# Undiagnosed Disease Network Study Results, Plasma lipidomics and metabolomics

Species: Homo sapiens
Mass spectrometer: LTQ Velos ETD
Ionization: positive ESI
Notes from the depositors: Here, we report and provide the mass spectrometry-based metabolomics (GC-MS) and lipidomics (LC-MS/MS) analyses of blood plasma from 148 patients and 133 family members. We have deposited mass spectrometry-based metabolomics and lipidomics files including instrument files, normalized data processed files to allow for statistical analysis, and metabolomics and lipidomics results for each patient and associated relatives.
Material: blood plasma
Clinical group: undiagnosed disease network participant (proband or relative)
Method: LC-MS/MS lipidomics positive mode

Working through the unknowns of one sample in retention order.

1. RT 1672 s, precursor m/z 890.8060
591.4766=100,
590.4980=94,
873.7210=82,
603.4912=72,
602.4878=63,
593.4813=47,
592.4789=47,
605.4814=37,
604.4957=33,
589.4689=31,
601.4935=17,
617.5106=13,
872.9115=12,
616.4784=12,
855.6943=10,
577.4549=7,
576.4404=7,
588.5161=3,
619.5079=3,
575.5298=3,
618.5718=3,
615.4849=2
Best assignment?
Tentative composition C56H106NO6+. The selected precursor is its M+2 isotope peak.

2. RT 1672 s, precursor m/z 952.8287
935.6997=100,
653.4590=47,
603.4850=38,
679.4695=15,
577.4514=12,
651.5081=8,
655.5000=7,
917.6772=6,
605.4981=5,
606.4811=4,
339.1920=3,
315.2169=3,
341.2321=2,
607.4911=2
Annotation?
The ion is C61H110NO6+. This scan alone may not settle the call. Much of the strong signal is not assigned to this ion.

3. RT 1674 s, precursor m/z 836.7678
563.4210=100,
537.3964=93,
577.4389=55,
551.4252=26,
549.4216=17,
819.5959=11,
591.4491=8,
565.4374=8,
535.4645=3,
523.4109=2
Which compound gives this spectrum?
The ion is C52H102NO6+. This scan alone may not settle the call. Much of the strong signal is not assigned to this ion.

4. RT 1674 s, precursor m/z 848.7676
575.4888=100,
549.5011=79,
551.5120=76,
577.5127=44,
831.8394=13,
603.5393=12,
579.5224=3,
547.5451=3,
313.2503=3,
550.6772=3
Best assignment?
The ion is C53H102NO6+.

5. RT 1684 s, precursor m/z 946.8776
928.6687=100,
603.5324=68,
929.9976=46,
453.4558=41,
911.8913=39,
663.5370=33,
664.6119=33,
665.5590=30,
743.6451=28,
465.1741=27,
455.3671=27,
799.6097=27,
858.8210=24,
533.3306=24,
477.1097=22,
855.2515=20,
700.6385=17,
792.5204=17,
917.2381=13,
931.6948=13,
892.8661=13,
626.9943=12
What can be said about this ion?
Tentative composition C60H116NO6+.

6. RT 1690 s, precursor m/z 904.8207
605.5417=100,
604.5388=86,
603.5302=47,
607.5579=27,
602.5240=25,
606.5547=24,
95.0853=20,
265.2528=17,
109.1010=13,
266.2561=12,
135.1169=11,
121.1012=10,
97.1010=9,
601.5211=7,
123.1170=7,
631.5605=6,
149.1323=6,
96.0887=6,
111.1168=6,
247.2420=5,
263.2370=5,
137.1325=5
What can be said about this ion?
The ion is C57H108NO6+. The selected precursor is its M+2 isotope peak.

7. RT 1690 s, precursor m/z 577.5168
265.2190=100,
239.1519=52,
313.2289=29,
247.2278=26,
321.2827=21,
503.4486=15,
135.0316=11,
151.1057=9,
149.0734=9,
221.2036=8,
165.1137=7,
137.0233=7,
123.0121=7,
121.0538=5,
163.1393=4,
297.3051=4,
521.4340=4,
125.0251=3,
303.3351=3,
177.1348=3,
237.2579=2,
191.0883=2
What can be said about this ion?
Tentative composition C37H69O4+. This scan alone may not settle the call. Much of the strong signal is not assigned to this ion.

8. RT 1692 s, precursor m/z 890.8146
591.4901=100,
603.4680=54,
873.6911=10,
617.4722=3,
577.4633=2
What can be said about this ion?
Tentative composition C56H108NO6+.

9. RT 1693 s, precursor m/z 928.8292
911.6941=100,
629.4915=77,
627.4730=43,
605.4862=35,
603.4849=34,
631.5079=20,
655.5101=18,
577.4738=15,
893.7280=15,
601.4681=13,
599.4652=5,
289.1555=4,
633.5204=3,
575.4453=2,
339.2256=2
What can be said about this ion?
The ion is C59H110NO6+. This scan alone may not settle the call. Much of the strong signal is not assigned to this ion.

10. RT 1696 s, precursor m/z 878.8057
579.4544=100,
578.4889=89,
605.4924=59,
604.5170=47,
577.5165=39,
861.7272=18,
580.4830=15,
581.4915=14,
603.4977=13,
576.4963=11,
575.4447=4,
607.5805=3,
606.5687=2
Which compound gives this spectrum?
Tentative composition C55H106NO6+. The selected precursor is its M+2 isotope peak.

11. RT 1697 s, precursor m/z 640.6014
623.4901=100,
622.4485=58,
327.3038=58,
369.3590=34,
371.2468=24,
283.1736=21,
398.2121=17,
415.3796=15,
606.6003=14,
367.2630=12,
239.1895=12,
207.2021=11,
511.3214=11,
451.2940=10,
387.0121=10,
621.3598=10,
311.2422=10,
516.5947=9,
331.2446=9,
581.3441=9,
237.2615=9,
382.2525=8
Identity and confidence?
Tentative composition C43H78NO2+. Much of the strong signal is not assigned to this ion.

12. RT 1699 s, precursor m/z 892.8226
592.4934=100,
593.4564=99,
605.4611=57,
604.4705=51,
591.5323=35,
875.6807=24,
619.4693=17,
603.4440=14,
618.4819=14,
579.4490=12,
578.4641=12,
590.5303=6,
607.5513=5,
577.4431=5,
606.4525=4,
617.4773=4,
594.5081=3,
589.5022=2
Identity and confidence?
Tentative composition C56H108NO6+. The selected precursor is its M+2 isotope peak.

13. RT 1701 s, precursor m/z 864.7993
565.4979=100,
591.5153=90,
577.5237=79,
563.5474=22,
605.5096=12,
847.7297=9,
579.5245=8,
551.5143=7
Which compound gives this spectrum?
The ion is C54H106NO6+. This scan alone may not settle the call. Much of the strong signal is not assigned to this ion.

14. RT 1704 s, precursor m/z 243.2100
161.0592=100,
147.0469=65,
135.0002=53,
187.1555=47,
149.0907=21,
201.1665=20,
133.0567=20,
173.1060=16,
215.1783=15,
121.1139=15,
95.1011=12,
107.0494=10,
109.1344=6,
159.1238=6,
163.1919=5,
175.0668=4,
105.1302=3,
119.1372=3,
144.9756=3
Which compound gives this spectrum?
The ion is C18H27+. This scan alone may not settle the call. Much of the strong signal is not assigned to this ion.

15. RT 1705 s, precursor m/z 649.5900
649.5925=100 precursor,
361.3105=13 C24H41O2+,
373.3106=12 C25H41O2+,
333.2790=10 C22H37O2+,
319.2633=10 C21H35O2+,
95.0853=9 C7H11+,
321.2790=8 C21H37O2+,
441.3726=8 C30H49O2+,
387.3257=7 C26H43O2+,
109.1011=7 C8H13+,
347.2948=7 C23H39O2+,
149.1325=7 C11H17+,
341.3203=6 C25H41+,
301.2890=5 C22H37+,
327.3049=5 C24H39+,
123.1169=5 C9H15+,
135.1169=5 C10H15+,
329.3201=5 C24H41+,
121.1012=5 C9H13+,
313.2891=4 C23H37+,
335.2943=4 C22H39O2+,
163.1482=4 C12H19+
Identity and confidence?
Tentatively the lipid CE 18:2 (C45H76O2, [M+H]+).

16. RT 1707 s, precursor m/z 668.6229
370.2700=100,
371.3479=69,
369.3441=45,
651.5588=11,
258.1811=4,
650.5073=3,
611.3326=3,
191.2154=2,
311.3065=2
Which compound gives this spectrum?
Tentative composition C45H80NO2+. The selected precursor is its M+2 isotope peak.

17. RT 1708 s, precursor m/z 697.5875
697.5899=100 precursor,
329.2451=92 C20H34NaO2+,
369.3518=10 C27H45+,
147.1169=3,
161.1324=3,
175.1482=2,
149.1324=2
What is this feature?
C47H78NaO2+; most likely C47H78O2 as [M+Na]+. No structure assigned.

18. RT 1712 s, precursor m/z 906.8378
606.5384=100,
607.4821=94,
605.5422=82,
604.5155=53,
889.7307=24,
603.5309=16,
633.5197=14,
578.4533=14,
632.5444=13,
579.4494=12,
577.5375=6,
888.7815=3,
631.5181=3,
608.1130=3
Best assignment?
The ion is C57H110NO6+. The selected precursor is its M+2 isotope peak.

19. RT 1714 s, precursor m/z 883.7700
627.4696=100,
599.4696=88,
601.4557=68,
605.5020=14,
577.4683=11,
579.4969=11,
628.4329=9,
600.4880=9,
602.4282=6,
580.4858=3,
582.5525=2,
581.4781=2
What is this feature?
The ion is C55H104NaO6+. This scan alone may not settle the call.

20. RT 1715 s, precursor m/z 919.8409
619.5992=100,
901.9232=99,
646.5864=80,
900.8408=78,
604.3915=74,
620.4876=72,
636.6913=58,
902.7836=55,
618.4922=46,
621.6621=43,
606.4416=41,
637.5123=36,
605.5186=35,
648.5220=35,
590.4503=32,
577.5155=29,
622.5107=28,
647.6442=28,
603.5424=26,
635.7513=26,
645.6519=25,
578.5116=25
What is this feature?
Tentative composition C57H111N2O6+. Another ion of the same compound would help confirm this.

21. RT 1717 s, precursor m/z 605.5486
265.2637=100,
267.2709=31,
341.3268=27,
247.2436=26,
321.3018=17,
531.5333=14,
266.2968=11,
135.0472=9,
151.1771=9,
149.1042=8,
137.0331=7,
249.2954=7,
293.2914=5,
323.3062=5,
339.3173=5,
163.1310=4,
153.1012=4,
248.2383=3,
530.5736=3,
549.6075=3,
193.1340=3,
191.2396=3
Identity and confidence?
The ion is C39H73O4+. This scan alone may not settle the call.

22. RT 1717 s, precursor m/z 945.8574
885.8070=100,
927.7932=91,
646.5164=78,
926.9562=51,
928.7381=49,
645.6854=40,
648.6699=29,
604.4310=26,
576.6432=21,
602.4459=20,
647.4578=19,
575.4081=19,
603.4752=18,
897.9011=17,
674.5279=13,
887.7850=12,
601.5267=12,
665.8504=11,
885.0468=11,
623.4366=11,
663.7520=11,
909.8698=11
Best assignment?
Tentative composition C59H113N2O6+. Another ion of the same compound would help confirm this.
